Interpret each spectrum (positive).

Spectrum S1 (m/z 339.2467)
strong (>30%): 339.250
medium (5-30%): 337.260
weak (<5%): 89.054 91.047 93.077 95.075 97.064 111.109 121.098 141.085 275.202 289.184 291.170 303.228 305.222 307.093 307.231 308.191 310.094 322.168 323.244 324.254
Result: Best ion formula, uncertain: C18H36NaO4+. Another ion of the same compound would help confirm this. tR 19.6 min.

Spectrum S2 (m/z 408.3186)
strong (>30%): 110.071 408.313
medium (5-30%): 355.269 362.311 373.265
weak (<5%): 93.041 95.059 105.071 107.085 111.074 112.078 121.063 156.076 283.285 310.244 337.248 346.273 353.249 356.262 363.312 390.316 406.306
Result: Mass differences fit CH2O2 to 362.311. Candidate ion formulas, none certain: C23H42N3O3+, score 0.16. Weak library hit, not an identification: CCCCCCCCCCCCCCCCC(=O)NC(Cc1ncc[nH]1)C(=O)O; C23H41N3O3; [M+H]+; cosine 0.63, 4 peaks. tR 19.7 min.

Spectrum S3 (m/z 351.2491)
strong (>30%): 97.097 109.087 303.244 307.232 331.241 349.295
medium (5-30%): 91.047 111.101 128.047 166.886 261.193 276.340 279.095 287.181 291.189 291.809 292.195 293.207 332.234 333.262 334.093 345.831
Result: Mass differences fit HF to 331.241, CH4S to 303.244. No confident formula. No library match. tR 19.8 min.

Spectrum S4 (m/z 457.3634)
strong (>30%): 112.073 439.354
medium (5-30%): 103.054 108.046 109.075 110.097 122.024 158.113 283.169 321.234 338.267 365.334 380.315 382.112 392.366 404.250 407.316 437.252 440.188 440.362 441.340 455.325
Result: Mass differences fit H2O to 439.354. Small ions: 110.097 C7H12N+. No confident formula. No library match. tR 19.8 min.

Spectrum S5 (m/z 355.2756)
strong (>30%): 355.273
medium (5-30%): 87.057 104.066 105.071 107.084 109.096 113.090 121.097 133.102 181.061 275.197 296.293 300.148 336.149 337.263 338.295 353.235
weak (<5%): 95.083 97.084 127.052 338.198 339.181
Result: Mass differences fit H2O to 337.263. Small ions: 87.057 C3H7N2O+. No confident formula. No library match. tR 19.8 min.

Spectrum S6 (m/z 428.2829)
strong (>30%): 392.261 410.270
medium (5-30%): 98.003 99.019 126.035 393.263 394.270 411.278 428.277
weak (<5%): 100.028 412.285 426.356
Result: Mass differences fit H2O to 410.270, 2 H2O to 392.261. No confident formula. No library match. tR 19.9 min.

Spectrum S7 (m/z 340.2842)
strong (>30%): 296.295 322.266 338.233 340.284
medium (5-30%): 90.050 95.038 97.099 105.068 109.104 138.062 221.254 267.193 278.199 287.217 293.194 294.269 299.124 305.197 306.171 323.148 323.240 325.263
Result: Best ion formula, uncertain: C20H38NO3+. tR 20.0 min.

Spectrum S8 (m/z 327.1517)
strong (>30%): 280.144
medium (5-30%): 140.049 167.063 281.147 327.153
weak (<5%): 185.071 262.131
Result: Candidate ion formulas, none certain: C15H23N2O6+, score 0.15. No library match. tR 20.0 min.

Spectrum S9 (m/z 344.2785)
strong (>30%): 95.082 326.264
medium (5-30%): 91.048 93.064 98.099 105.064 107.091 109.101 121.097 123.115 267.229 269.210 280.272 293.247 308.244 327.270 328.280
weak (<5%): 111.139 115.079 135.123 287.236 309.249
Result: Best ion formula, uncertain: C19H38NO4+. tR 20.0 min.

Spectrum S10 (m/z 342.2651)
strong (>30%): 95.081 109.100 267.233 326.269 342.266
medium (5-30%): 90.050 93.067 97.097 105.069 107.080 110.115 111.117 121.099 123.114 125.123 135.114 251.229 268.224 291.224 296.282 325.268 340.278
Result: Best ion formula, uncertain: C19H36NO4+. tR 20.1 min.

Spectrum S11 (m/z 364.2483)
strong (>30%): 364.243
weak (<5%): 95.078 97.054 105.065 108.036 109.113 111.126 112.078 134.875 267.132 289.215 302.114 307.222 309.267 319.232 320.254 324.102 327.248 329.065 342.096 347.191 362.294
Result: Best ion formula, uncertain: C19H35NNaO4+. Another ion of the same compound would help confirm this. tR 20.1 min.

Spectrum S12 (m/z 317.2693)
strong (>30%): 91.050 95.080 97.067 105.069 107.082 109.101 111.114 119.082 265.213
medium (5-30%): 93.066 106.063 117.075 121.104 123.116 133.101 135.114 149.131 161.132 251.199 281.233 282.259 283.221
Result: Best ion formula, uncertain: C18H37O4+. A better scan would help confirm this. Much of the strong signal is not assigned to this ion. tR 20.2 min.

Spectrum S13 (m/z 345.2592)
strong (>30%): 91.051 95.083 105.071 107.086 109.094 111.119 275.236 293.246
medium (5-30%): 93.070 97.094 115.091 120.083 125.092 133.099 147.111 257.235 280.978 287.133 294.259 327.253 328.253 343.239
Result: Small ions: 147.111 C6H15N2O2+, 107.086 C8H11+. No confident formula. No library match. tR 20.2 min.

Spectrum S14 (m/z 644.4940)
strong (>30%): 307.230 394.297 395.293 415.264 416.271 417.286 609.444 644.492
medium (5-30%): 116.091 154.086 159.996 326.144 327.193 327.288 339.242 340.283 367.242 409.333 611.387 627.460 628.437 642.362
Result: Mass differences fit NH3 to 627.460. No confident formula. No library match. tR 20.2 min.

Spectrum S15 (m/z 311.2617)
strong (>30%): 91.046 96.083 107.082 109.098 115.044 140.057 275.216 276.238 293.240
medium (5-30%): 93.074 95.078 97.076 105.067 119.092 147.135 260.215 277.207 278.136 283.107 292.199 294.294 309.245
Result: Small ions: 97.076 C5H9N2+. No confident formula. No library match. tR 20.4 min.

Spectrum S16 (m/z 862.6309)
strong (>30%): 369.276 [C25H37O2+] 370.281 387.287 [C25H39O3+] 388.289 440.336 [C25H46NO5+] 441.338 846.618
medium (5-30%): 320.242 [C16H34NO5+] 337.251 [C24H33O+] 338.251 [C16H36NO6+] 371.284 389.292 405.303 406.302 423.310 [C25H43O5+] 424.309 442.342 445.291 828.602 [C49H82NO9+] 847.614 848.631
weak (<5%): 339.255
Result: Best ion formula, uncertain: C50H88NO10+. Another ion of the same compound would help confirm this. (p = 0.59). tR 20.4 min.

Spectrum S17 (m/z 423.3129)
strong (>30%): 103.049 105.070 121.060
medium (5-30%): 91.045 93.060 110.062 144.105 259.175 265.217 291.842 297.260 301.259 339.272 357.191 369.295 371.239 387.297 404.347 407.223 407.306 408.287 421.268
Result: Best ion formula, uncertain: C25H43O5+. Another ion of the same compound would help confirm this. Much of the strong signal is not assigned to this ion. tR 20.5 min.

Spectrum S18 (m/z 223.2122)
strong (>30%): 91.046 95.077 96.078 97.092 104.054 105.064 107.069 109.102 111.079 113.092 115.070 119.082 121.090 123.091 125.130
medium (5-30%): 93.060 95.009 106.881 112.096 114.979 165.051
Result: No confident formula. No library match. tR 20.6 min.

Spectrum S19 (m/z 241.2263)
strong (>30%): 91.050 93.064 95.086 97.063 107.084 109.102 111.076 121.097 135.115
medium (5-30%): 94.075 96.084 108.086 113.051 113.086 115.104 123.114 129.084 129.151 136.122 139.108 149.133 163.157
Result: Small ions: 109.102 C8H13+, 95.086 C7H11+. Candidate ion formulas, none certain: C14H29N2O+, score 0.17. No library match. tR 20.6 min.

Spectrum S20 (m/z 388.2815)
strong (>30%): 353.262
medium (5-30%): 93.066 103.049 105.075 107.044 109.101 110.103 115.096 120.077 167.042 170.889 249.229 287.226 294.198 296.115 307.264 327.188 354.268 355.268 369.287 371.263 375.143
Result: Small ions: 109.101 C8H13+. No confident formula. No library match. tR 20.6 min.

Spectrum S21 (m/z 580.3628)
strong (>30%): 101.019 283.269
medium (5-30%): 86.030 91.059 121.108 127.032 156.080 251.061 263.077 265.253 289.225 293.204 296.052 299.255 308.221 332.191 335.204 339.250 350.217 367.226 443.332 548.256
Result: No confident formula. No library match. tR 20.8 min.

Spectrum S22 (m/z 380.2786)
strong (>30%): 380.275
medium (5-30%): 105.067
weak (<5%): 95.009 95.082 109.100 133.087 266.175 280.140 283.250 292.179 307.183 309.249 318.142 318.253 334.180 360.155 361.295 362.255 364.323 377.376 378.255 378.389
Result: Best ion formula, uncertain: C20H39NNaO4+. Another ion of the same compound would help confirm this. tR 20.9 min.

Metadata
Sample origin: Bacteria (unidentified marine isolate)
Mass spectrometer: micrOTOF-Q II
Material: bacterial culture extract
Insecticidal activity class: C
Extract: ethyl acetate
Method: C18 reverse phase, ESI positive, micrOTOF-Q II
Medium: A1 liquid medium
Project: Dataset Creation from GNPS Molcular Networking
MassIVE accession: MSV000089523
